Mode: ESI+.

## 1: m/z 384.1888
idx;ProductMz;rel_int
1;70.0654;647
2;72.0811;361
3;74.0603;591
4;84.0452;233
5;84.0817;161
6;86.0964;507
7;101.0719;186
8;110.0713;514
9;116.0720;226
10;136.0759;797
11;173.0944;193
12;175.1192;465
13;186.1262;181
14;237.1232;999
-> By mass alone: 101.0719 C4H9N2O+, 86.0964 C5H12N+, 84.0817 C5H10N+, 84.0452 C4H6NO+, 74.0603 C3H8NO+, 72.0811 C4H10N+, 70.0654 C4H8N+. RT = 1.0 min

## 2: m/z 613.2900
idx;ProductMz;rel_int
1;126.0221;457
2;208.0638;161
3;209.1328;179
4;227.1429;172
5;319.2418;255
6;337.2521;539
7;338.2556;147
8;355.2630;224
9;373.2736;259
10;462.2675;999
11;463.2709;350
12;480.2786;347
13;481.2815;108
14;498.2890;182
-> No annotation. RT = 4.4 min

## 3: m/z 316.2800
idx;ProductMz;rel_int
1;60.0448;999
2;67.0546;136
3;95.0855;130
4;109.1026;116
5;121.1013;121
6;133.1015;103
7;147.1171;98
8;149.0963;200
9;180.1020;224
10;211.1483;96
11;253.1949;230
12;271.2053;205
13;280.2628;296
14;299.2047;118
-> By mass alone: 95.0855 C7H11+, 67.0546 C5H7+, 60.0448 C2H6NO+. RT = 4.5 min

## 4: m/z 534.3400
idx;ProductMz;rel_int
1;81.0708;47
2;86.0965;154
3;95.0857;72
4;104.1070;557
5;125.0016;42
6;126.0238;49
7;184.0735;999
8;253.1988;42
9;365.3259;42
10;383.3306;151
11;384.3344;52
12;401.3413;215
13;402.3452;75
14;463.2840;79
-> By mass alone: 104.1070 C5H14NO+, 95.0857 C7H11+, 86.0965 C5H12N+. RT = 4.7 min

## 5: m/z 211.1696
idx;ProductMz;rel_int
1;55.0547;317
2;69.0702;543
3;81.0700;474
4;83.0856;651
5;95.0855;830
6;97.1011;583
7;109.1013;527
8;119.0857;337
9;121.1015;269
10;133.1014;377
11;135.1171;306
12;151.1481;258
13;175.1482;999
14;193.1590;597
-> Precursor loses H2O to 193.1590, 2 H2O to 175.1482, C2H4O2 to 151.1481. By mass alone: 151.1481 C11H19+, 135.1171 C10H15+, 121.1015 C9H13+, 109.1013 C8H13+, 97.1011 C7H13+, 95.0855 C7H11+, 83.0856 C6H11+, 81.0700 C6H9+, 69.0702 C5H9+, 55.0547 C4H7+. RT = 5.4 min

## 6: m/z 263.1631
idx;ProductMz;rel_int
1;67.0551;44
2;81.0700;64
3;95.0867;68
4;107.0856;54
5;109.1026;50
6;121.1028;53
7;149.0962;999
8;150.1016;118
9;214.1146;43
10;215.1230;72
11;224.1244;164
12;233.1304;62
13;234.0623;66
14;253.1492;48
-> Ion C16H23O3+, likely [M+H]+ of C16H22O3; structure open. Estimated probability 0.89. RT = 4.7 min.
Peaks:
- 149.0962 C10H13O+
- 107.0856 C8H11+
- 95.0867 C7H11+
- 81.0700 C6H9+
- 67.0551 C5H7+

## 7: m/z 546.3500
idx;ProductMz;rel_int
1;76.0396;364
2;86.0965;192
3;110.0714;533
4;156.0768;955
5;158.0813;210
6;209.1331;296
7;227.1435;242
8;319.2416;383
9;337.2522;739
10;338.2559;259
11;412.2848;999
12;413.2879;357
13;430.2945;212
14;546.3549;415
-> By mass alone: 86.0965 C5H12N+, 76.0396 C2H6NO2+. RT = 3.5 min

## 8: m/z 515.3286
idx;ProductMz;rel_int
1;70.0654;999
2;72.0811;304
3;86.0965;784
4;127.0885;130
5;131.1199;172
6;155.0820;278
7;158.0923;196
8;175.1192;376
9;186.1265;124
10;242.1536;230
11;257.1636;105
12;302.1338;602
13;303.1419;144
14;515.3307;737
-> Best ion formula, uncertain: C22H43N8O6+. Estimated probability 0.71. RT = 0.8 min.
Peaks:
- 515.3307 precursor
- 303.1419 C10H19N6O5+
- 302.1338 C12H20N3O6+
- 242.1536 C16H20NO+
- 186.1265 C13H16N+
- 175.1192 C6H15N4O2+
- 158.0923 C6H12N3O2+
- 155.0820 C7H11N2O2+
- 86.0965 C5H12N+
- 72.0811 C4H10N+
- 70.0654 C4H8N+

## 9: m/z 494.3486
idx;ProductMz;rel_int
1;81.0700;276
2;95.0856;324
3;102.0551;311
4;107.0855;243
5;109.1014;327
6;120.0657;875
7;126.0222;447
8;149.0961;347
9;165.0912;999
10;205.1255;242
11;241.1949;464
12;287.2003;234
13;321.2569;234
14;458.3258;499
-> Likely Thr-UDCA, CC(O)C(NC(=O)CCC(C)C1CCC2C3C(O)CC4CC(O)CCC4(C)C3CCC12C)C(=O)O or a close isomer (C28H47NO6, [M+H]+). Class: Steroids and steroid derivatives. Estimated probability 0.78. RT = 4.5 min.
Peaks:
- 458.3258 C28H44NO4+ (loss of 2 H2O)
- 287.2003 C19H27O2+
- 241.1949 C18H25+
- 165.0912 C10H13O2+
- 149.0961 C10H13O+
- 120.0657 C4H10NO3+
- 109.1014 C8H13+
- 107.0855 C8H11+
- 102.0551 C4H8NO2+
- 95.0856 C7H11+
- 81.0700 C6H9+

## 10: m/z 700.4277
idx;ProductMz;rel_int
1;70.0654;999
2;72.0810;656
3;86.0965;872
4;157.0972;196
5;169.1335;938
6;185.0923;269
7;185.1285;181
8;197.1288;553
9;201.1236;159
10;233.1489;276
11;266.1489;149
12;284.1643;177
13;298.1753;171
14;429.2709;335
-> Ion C32H58N7O10+, likely [M+H]+ of C32H57N7O10; structure open. A better scan would help confirm this. Estimated probability 0.70. RT = 2.7 min.
Peaks:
- 284.1643 C18H22NO2+
- 266.1489 C13H20N3O3+
- 233.1489 C10H21N2O4+
- 201.1236 C9H17N2O3+
- 197.1288 C10H17N2O2+
- 185.1285 C9H17N2O2+
- 185.0923 C8H13N2O3+
- 169.1335 C9H17N2O+
- 157.0972 C7H13N2O2+
- 86.0965 C5H12N+
- 72.0810 C4H10N+
- 70.0654 C4H8N+

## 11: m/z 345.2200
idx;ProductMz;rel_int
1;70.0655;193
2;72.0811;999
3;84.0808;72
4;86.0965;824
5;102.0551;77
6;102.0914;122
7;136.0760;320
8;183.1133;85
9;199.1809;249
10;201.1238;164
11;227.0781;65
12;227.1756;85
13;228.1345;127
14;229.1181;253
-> By mass alone: 102.0551 C4H8NO2+, 86.0965 C5H12N+, 84.0808 C5H10N+, 72.0811 C4H10N+, 70.0655 C4H8N+. Formula candidates: C17H33N2O3S+ (score 0.22, explains 83%). RT = 1.4 min

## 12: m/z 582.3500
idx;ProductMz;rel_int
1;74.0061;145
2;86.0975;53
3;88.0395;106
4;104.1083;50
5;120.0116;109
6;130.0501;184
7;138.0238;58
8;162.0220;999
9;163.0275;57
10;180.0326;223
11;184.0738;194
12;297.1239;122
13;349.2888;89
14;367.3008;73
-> By mass alone: 130.0501 C5H8NO3+, 88.0395 C3H6NO2+, 86.0975 C5H12N+. RT = 4.5 min

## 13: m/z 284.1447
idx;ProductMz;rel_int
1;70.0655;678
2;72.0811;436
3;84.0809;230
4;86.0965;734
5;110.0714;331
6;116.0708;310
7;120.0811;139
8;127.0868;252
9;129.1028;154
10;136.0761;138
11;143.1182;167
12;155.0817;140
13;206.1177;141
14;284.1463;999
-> By mass alone: 120.0811 C8H10N+, 116.0708 C5H10NO2+, 86.0965 C5H12N+, 84.0809 C5H10N+, 72.0811 C4H10N+, 70.0655 C4H8N+. RT = 1.6 min

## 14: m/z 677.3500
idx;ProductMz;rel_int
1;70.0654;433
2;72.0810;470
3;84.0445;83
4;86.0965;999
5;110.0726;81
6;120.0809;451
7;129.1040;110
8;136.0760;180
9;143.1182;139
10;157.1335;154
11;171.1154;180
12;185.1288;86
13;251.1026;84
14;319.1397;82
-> By mass alone: 120.0809 C8H10N+, 86.0965 C5H12N+, 84.0445 C4H6NO+, 72.0810 C4H10N+, 70.0654 C4H8N+. RT = 2.5 min

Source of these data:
Source: Mus musculus
Mass spectrometer: Q Exactive
Run details: medium: high-fat diet; material: feces; method: RPLC positive mode Q Exactive; health: healthy; genotype: Ldlr knockout; treatment: air (control); time: age 11.5 weeks
Dataset: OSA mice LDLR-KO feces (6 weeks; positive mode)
